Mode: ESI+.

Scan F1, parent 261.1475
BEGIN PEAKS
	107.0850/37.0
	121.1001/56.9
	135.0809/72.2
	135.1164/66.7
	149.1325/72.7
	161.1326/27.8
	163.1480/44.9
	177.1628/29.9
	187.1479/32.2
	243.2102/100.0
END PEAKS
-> Ion formula probably C16H21O3+. Confidence 0.81. Eluted at 32.6 min.
Peak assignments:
- 107.0850 = C8H11+
- 121.1001 = C9H13+
- 135.0809 = C9H11O+
- 135.1164 = C10H15+
- 149.1325 = C11H17+
- 161.1326 = C12H17+
- 163.1480 = C12H19+ (C4H2O3 lost)
- 177.1628 = C13H21+ (C3O3 lost)
- 187.1479 = C14H19+ (C2H2O3 lost)

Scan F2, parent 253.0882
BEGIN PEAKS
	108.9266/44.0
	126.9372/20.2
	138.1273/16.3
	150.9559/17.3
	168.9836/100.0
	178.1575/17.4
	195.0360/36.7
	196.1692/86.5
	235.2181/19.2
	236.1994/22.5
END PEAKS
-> Unassigned. Eluted at 31.7 min.

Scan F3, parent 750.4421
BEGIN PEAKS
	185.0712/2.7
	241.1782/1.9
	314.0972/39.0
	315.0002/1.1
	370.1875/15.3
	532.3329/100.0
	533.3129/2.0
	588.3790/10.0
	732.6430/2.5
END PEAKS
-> Ion C44H61N3NaO6+, likely [M+Na]+ of C44H61N3O6; structure open. This scan alone may not settle the call. Confidence 0.79. Eluted at 32.1 min.
Candidates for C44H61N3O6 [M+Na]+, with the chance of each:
- 0.17 CC(C)(C)c1cc(Cn2c(=O)n(Cc3cc(C(C)(C)C)c(O)c(C(C)(C)C)c3)c(=O)n(Cc3cc(C(C)(C)C)c(O)c(C(C)(C)C)c3)c2=O)ccc1O
- 0.83 none of these
Peak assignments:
- 370.1875 = C22H25N3NaO+

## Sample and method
Organism or sample type: Homo sapiens
Acquired on: LTQ Orbitrap Velos
Run details: treatment: MERS-CoV delta4b mutant infection; time: 3 hours; material: Calu-3 2B4 cells; method: lipidomics, positive mode
Data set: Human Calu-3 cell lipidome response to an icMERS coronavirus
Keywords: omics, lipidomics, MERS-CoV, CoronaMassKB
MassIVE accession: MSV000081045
